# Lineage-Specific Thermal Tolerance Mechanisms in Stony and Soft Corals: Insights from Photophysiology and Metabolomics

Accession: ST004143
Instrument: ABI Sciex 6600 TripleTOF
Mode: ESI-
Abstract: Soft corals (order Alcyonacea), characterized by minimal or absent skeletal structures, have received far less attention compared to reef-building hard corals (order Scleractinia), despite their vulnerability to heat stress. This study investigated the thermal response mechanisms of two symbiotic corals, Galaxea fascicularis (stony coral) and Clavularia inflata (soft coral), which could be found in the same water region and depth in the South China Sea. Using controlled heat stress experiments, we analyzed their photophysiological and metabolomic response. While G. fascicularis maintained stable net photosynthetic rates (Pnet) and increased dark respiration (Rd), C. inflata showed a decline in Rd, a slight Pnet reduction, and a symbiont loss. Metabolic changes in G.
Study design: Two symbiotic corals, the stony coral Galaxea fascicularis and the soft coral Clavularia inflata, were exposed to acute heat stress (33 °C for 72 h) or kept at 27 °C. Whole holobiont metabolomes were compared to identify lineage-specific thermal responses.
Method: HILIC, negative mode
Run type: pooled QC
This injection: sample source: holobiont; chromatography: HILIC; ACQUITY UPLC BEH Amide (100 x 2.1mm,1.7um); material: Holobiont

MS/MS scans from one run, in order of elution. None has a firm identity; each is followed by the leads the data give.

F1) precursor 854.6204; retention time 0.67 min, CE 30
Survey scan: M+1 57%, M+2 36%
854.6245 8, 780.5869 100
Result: C48H89NO9P-; most likely C46H86NO7P as [M+CH3COO]-. No structure assigned. Class: Glycerophospholipids.
Peak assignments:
- 854.6245: C48H89NO9P- (precursor)
- 780.5869: C45H83NO7P- (loss of C3H6O2)

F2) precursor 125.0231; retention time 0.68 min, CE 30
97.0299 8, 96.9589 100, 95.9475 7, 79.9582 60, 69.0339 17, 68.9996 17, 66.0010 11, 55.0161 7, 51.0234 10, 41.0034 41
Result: Ion formula probably C6H5O3-. Another ion of the same compound would help confirm this. Much of the strong signal is not assigned to this ion.

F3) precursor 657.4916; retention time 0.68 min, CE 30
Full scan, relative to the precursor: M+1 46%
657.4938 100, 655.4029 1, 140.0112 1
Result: Tentatively the lipid PE-Cer 34:2;O2 (C36H71N2O6P, [M-H]-).
Peak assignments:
- 657.4938: C36H70N2O6P- (precursor)
- 140.0112: C2H7NO4P-

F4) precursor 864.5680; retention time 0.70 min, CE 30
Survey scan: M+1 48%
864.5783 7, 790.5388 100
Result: Probably PC 38:6, C46H80NO8P, as [M+CH3COO]-.

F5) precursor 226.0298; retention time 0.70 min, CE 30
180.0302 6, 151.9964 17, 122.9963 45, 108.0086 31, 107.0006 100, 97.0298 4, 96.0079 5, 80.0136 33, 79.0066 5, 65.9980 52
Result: [M+CF3COO]- of C5H7NO2; best candidate, uncertain: Ethyl cyanoacetate, CCOC(=O)CC#N. Another ion of the same compound would help confirm this. The spectrum may be mixed.

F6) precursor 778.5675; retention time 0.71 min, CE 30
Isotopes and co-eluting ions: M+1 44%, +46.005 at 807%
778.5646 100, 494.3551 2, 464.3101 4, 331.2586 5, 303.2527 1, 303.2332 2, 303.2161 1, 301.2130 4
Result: C45H81NO7P-; most likely C45H82NO7P as [M-H]-. No structure assigned.
Peak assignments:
- 494.3551: C25H53NO6P-
- 464.3101: C23H47NO6P-
- 303.2527: C17H35O4-
- 303.2332: C20H31O2-

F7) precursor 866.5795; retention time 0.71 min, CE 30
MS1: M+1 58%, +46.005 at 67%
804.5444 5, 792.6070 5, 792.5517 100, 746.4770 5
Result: Probably PC 38:6, C46H80NO8P, as [M+CH3COO]-. The selected precursor is its M+2 isotope peak.

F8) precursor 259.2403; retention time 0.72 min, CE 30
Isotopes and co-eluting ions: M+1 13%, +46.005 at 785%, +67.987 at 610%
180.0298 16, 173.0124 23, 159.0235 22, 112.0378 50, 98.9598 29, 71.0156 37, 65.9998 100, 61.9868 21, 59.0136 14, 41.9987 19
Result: By mass alone: 59.0136 C2H3O2-.

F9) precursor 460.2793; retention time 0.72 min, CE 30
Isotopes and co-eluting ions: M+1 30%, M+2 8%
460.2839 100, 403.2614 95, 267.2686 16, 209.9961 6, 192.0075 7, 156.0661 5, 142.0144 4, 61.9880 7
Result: Formula candidates: C25H38N3O5-, score 0.25.

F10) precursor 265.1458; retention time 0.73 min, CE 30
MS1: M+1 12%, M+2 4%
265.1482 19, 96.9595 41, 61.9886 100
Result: Ion formula probably C12H25O4S-. A better scan would help confirm this. Much of the strong signal is not assigned to this ion.

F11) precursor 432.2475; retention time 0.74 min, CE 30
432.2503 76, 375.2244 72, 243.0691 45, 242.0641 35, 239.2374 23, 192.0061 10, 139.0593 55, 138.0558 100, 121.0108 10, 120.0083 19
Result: Ion formula probably C21H39NO6P-. A better scan would help confirm this. The spectrum may be mixed.
Peak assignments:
- 432.2503: C21H39NO6P- (precursor)
- 239.2374: C16H31O- (loss of C5H8NO5P)
- 192.0061: C5H7NO5P-
- 138.0558: C7H8NO2-

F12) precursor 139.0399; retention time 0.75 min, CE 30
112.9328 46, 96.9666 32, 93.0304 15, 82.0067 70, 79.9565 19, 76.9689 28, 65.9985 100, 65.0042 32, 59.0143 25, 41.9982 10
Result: Ion formula probably C7H7O3-. Much of the strong signal is not assigned to this ion. The spectrum may be mixed.

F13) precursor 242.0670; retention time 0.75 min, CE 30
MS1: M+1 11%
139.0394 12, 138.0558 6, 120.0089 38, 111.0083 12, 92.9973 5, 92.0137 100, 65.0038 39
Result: C10H12NO6-; most likely C10H13NO6 as [M-H]-. No structure assigned.
Peak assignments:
- 139.0394: C7H7O3- (loss of C3H5NO3)
- 138.0558: C7H8NO2- (loss of C3H4O4)
- 111.0083: C5H3O3- (loss of C5H9NO3)
- 65.0038: C4HO- (loss of C6H11NO5)

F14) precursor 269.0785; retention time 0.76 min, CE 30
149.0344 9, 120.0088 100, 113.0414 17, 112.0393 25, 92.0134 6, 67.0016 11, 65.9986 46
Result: Neutral losses: C8H13NO5 to 65.9986. Formula candidates: C11H13N2O6-, score 0.26.

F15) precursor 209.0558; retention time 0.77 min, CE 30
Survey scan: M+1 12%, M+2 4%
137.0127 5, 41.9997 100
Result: Ion formula probably C9H9N2O4-. A better scan would help confirm this.
Peak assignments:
- 41.9997: CNO- (loss of C8H9NO3)

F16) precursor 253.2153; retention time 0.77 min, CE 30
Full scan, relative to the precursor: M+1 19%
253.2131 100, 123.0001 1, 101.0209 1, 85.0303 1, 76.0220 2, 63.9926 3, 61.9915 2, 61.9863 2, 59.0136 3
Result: By mass alone: 85.0303 C4H5O2-, 59.0136 C2H3O2-.

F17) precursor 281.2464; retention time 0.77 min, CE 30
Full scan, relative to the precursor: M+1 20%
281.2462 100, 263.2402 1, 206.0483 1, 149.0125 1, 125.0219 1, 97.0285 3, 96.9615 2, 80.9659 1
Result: Tentatively the lipid FA 18:1 (C18H34O2, [M-H]-).

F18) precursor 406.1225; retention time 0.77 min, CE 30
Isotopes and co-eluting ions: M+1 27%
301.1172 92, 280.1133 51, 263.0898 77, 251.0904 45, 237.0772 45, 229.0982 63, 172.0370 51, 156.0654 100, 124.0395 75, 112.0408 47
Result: By mass alone: 112.0408 C5H6NO2-. Formula candidates: C18H20N3O8-, score 0.12; C16H25NO9P-, score 0.10.

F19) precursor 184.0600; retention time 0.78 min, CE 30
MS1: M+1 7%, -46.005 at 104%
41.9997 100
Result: Ion formula probably C8H10NO4-. Another ion of the same compound would help confirm this.
Peak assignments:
- 41.9997: CNO- (loss of C7H10O3)

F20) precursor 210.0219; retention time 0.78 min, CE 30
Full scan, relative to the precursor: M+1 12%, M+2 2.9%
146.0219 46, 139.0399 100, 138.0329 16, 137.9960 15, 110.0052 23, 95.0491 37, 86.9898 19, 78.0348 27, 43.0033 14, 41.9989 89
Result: C9H8NO3S-; most likely C9H9NO3S as [M-H]-. No structure assigned. A better scan would help confirm this.
Peak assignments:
- 139.0399: C7H7O3- (loss of C2HNS)
- 110.0052: C5H4NS- (loss of C4H4O3)
- 95.0491: C6H7O- (loss of C3HNO2S)
- 86.9898: C3H3OS- (loss of C6H5NO2)
- 78.0348: C5H4N- (loss of C4H4O3S)
- 41.9989: CNO- (loss of C8H8O2S)

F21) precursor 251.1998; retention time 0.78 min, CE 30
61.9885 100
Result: The ion is C16H27O2-. May be an in-source fragment. Much of the strong signal is not assigned to this ion. The spectrum may be mixed.

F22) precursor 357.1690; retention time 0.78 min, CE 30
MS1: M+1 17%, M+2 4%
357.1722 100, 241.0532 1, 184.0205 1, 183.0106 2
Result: Ion formula probably C19H22FN4O2-. A better scan would help confirm this.
Peak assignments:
- 357.1722: C19H22FN4O2- (precursor)
- 241.0532: C12H6FN4O- (loss of C7H16O)

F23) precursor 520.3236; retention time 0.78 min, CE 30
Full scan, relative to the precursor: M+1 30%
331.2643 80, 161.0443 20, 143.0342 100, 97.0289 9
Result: Formula candidates: C29H46NO7-, score 0.38.

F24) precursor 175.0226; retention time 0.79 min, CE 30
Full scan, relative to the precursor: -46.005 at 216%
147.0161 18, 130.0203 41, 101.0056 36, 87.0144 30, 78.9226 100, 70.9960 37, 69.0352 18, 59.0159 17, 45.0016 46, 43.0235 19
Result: The ion is C6H7O6-. A better scan would help confirm this. Much of the strong signal is not assigned to this ion.

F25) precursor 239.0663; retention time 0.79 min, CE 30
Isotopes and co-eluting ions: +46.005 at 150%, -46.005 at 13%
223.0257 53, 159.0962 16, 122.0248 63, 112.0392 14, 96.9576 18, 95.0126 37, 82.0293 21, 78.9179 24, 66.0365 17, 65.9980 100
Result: Ion formula probably C10H11N2O5-. Another ion of the same compound would help confirm this.
Peak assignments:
- 122.0248: C6H4NO2- (loss of C4H7NO3)
- 112.0392: C5H6NO2- (loss of C5H5NO3)
- 95.0126: C5H3O2- (loss of C5H8N2O3)
- 82.0293: C4H4NO- (loss of C6H7NO4)
- 66.0365: C4H4N- (loss of C6H7NO5)
- 65.9980: C3NO- (loss of C7H11NO4)

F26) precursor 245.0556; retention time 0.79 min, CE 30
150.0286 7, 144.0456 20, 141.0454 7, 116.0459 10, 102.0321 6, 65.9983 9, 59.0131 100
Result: Ion formula probably C12H9N2O4-.
Peak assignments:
- 144.0456: C9H6NO- (loss of C3H3NO3)
- 141.0454: C9H5N2- (loss of C3H4O4)
- 65.9983: C3NO- (loss of C9H9NO3)
- 59.0131: C2H3O2- (loss of C10H6N2O2)

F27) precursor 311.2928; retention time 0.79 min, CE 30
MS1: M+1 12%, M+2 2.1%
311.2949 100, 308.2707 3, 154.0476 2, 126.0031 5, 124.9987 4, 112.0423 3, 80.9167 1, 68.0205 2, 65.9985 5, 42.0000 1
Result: The ion is C20H39O2-. A better scan would help confirm this.

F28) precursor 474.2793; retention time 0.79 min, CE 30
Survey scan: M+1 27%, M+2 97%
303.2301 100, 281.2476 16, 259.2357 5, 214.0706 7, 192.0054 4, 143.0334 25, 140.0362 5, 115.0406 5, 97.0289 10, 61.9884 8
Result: Formula candidates: C22H40N3O8-, score 0.14.

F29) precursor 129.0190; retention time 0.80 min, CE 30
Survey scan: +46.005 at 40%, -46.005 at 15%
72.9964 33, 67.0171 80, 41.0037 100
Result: The ion is C5H5O4-.
Peak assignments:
- 67.0171: C4H3O- (loss of CH2O3)
- 41.0037: C2HO- (loss of C3H4O3)

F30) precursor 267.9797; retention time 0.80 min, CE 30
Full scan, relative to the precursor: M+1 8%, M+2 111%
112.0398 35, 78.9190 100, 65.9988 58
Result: Likely inorganic or metal-containing ion.

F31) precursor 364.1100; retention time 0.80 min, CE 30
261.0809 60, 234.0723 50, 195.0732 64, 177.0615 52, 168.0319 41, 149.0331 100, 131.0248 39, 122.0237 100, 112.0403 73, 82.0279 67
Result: Formula candidates: C13H23N3O5PS-, score 0.09.

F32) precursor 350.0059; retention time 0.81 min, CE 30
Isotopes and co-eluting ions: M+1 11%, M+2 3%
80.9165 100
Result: Likely inorganic or metal-containing ion. A better scan would help confirm this.

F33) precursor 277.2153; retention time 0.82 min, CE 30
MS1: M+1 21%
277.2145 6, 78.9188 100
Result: The ion is C16H30NaO2-. Another ion of the same compound would help confirm this. Much of the strong signal is not assigned to this ion.

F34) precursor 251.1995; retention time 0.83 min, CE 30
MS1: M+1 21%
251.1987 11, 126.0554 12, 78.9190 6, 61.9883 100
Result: Ion formula probably C16H27O2-. A better scan would help confirm this. Much of the strong signal is not assigned to this ion.
